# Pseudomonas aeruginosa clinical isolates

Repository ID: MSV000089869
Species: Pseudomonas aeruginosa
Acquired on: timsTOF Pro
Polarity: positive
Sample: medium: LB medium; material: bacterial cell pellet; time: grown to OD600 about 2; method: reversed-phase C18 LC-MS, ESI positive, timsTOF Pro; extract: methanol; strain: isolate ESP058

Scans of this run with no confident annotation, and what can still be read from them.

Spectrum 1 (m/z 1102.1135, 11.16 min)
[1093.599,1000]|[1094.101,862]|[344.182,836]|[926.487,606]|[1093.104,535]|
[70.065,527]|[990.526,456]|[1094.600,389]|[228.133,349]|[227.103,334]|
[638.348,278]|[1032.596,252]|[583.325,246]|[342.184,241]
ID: By mass alone: 70.065 C4H8N+. Formula: undetermined. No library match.

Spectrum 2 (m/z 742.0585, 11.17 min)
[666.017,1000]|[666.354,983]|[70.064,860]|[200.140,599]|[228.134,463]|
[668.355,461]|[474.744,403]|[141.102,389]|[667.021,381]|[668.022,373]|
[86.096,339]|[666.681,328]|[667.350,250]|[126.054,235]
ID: By mass alone: 141.102 C7H13N2O+, 86.096 C5H12N+, 70.064 C4H8N+. Formula: undetermined. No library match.

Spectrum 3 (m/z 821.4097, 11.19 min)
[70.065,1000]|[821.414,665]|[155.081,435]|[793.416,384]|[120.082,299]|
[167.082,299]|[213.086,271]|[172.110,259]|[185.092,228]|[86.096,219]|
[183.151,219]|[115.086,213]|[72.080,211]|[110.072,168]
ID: Neutral losses: CO to 793.416. By mass alone: 115.086 C5H11N2O+, 86.096 C5H12N+, 70.065 C4H8N+. Formula: undetermined. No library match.

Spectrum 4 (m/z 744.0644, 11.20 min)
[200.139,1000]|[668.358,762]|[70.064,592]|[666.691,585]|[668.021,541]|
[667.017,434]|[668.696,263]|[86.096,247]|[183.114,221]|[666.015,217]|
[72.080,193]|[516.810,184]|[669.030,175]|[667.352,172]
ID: By mass alone: 86.096 C5H12N+, 72.080 C4H10N+. Formula: undetermined. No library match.

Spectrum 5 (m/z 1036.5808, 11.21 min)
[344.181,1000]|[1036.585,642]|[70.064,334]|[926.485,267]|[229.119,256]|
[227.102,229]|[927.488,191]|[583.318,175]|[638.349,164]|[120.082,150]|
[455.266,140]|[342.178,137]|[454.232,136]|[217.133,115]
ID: By mass alone: 120.082 C8H10N+. Formula: undetermined. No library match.

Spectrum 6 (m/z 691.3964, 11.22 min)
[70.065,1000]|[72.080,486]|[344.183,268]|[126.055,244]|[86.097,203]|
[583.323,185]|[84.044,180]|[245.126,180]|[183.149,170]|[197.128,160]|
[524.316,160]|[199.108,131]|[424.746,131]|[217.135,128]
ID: By mass alone: 126.055 C6H8NO2+, 86.097 C5H12N+, 84.044 C4H6NO+, 72.080 C4H10N+, 70.065 C4H8N+. Formula: undetermined. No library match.

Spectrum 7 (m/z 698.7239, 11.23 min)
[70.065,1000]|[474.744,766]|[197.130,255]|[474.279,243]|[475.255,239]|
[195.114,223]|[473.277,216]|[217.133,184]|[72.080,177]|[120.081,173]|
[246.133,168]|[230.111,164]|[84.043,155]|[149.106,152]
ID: By mass alone: 120.081 C8H10N+, 70.065 C4H8N+. Formula: undetermined. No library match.

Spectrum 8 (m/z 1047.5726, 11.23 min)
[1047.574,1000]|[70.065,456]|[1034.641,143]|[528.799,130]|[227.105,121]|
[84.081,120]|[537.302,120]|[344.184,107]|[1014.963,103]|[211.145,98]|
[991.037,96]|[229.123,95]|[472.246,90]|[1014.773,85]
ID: By mass alone: 84.081 C5H10N+, 70.065 C4H8N+. Formula: undetermined. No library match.

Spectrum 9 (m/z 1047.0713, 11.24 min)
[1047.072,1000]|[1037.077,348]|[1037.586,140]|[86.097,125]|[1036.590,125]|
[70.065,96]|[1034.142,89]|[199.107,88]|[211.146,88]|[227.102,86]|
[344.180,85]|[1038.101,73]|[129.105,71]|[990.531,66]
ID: By mass alone: 86.097 C5H12N+, 70.065 C4H8N+. Formula: undetermined. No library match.

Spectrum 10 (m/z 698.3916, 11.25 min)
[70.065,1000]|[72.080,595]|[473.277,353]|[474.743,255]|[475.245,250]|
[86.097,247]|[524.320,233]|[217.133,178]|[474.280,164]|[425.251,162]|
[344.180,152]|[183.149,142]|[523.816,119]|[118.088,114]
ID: By mass alone: 86.097 C5H12N+, 72.080 C4H10N+, 70.065 C4H8N+. Formula: undetermined. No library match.

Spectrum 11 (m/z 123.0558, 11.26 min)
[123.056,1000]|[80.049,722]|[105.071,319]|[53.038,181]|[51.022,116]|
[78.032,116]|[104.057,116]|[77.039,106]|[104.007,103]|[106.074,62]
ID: Likely Nicotinamide, NC(=O)c1cccnc1 (C6H6N2O, [M+H]+). Likely class: Pyridines and derivatives. A better scan would help confirm this.
Ranked candidates for C6H6N2O [M+H]+: Nicotinamide, NC(=O)c1cccnc1 0.83; none of these 0.17
Assigned peaks: m/z 53.038 C4H5+ (C2H2N2O lost); m/z 80.049 C5H6N+ (HNCO lost); m/z 123.056 precursor

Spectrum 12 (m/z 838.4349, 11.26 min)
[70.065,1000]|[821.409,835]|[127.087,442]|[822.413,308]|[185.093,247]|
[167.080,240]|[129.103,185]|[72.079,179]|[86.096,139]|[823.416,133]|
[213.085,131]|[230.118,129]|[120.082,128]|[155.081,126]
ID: Best ion formula, uncertain: C42H60N7O11+.
Assigned peaks: m/z 70.065 C4H8N+; m/z 86.096 C5H12N+; m/z 127.087 C6H11N2O+; m/z 129.103 C6H13N2O+; m/z 155.081 C7H11N2O2+; m/z 167.080 C6H9N5O+•; m/z 185.093 C8H13N2O3+; m/z 230.118 C14H16NO2+; m/z 821.409 C42H57N6O11+ (NH3 lost)

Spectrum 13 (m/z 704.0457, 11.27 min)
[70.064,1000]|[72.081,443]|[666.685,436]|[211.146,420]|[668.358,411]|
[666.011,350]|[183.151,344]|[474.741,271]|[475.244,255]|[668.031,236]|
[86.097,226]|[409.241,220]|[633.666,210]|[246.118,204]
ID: By mass alone: 86.097 C5H12N+, 72.081 C4H10N+. Formula: undetermined. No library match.

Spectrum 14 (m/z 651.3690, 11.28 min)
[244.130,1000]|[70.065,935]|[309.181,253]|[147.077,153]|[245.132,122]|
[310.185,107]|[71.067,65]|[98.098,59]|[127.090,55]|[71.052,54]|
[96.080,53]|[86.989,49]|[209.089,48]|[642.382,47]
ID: Best ion formula, uncertain: C31H51N6O9+.
Assigned peaks: m/z 70.065 C4H8N+; m/z 96.080 C6H10N+; m/z 147.077 C5H11N2O3+; m/z 244.130 C10H18N3O4+; m/z 309.181 C16H25N2O4+

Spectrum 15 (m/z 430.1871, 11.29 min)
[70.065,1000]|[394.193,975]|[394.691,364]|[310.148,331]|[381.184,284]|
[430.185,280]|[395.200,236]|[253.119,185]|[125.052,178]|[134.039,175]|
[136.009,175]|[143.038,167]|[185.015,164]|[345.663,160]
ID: By mass alone: 70.065 C4H8N+. Formula: undetermined. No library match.

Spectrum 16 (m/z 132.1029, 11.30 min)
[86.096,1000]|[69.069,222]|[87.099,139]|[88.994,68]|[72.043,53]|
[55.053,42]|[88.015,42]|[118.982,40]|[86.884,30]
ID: Neutral losses: CH2O2 to 86.096. By mass alone: 86.096 C5H12N+, 69.069 C5H9+. Formula: undetermined. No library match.

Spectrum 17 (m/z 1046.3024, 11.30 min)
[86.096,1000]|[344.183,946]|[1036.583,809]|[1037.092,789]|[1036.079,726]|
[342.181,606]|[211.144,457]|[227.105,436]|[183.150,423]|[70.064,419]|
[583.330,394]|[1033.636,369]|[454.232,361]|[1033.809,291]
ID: By mass alone: 86.096 C5H12N+. Formula: undetermined. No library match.

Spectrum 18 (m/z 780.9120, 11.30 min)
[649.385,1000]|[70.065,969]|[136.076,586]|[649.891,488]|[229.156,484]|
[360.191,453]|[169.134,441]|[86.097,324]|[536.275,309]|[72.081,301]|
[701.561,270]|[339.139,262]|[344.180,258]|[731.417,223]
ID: By mass alone: 169.134 C9H17N2O+, 136.076 C8H10NO+, 86.097 C5H12N+, 72.081 C4H10N+, 70.065 C4H8N+. Formula: undetermined. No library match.

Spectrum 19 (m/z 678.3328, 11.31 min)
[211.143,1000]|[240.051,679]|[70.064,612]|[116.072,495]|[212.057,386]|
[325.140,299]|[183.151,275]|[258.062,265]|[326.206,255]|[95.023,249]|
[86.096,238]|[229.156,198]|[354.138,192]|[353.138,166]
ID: By mass alone: 95.023 C4H3N2O+, 86.096 C5H12N+. Formula: undetermined. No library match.

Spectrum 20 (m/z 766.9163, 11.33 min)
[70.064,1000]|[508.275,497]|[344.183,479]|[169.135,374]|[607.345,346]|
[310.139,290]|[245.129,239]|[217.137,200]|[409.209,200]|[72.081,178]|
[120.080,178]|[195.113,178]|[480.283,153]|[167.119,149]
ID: By mass alone: 120.080 C8H10N+, 72.081 C4H10N+, 70.064 C4H8N+. Formula: undetermined. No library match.

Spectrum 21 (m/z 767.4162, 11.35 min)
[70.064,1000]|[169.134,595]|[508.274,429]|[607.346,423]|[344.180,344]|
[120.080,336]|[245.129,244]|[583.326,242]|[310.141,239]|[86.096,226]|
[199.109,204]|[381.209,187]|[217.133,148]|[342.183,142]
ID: By mass alone: 169.134 C9H17N2O+, 120.080 C8H10N+, 86.096 C5H12N+, 70.064 C4H8N+. Formula: undetermined. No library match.

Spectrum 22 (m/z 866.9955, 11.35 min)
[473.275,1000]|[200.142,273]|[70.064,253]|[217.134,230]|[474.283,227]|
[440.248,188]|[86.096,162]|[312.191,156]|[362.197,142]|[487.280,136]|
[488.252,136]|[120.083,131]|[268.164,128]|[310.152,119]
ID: By mass alone: 86.096 C5H12N+. Formula: undetermined. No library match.

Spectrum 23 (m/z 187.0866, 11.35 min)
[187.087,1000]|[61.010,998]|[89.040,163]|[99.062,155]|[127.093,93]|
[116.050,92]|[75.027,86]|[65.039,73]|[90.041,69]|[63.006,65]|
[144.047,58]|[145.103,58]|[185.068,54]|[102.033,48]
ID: Best ion formula, uncertain: C11H11N2O+. Much of the strong signal is not assigned to this ion.

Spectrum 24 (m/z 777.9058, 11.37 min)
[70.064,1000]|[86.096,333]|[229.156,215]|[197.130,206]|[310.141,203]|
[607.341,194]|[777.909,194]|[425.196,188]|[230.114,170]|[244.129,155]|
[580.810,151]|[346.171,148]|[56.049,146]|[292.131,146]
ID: By mass alone: 86.096 C5H12N+, 70.064 C4H8N+, 56.049 C3H6N+. Formula: undetermined. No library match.

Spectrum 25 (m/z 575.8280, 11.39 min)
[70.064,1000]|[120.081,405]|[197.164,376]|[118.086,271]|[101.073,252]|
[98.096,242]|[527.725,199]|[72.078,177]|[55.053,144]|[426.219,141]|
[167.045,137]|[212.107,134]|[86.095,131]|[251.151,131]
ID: By mass alone: 120.081 C8H10N+, 118.086 C5H12NO2+, 98.096 C6H12N+. Formula: undetermined. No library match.

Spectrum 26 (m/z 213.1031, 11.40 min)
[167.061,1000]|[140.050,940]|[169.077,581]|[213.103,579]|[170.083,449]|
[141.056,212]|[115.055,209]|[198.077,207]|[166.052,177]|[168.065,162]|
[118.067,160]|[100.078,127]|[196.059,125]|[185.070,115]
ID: C13H13N2O+; most likely C13H12N2O as [M+H]+. No structure assigned. A better scan would help confirm this.
Ranked candidates for C13H12N2O [M+H]+: Harmine, COc1ccc2c(c1)[nH]c1c(C)nccc12 0.31; 6-Methoxyharman, COc1ccc2[nH]c3c(C)nccc3c2c1 0.07; none of these 0.62
Assigned peaks: m/z 115.055 C9H7+ (C4H6N2O lost); m/z 140.050 C10H6N+ (C3H7NO lost); m/z 166.052 C11H6N2+•; m/z 167.061 C11H7N2+ (C2H6O lost); m/z 169.077 C11H9N2+ (C2H4O lost); m/z 170.083 C11H10N2+•; m/z 185.070 C11H9N2O+ (C2H4 lost); m/z 213.103 precursor

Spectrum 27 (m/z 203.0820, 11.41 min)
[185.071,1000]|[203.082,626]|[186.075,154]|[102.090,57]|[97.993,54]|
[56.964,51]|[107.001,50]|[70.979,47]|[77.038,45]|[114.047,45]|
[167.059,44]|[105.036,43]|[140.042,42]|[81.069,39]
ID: [M+H]+ of C11H10N2O2; best candidate, uncertain: Vasicinone, O=c1c2ccccc2nc2n1CCC2O.
Ranked candidates for C11H10N2O2 [M+H]+: Vasicinone, O=c1c2ccccc2nc2n1CCC2O 0.61; none of these 0.39
Assigned peaks: m/z 77.038 C6H5+ (C5H6N2O2 lost); m/z 185.071 C11H9N2O+ (H2O lost); m/z 203.082 precursor

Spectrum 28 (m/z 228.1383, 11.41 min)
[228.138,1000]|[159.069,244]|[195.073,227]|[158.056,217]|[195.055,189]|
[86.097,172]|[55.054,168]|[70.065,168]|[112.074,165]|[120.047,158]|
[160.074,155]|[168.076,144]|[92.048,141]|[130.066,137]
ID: Best ion formula, uncertain: C15H18NO+.

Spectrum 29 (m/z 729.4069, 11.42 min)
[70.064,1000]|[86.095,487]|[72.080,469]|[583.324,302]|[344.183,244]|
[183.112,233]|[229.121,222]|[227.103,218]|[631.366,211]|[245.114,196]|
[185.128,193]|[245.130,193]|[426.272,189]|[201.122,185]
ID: By mass alone: 72.080 C4H10N+. Formula: undetermined. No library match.
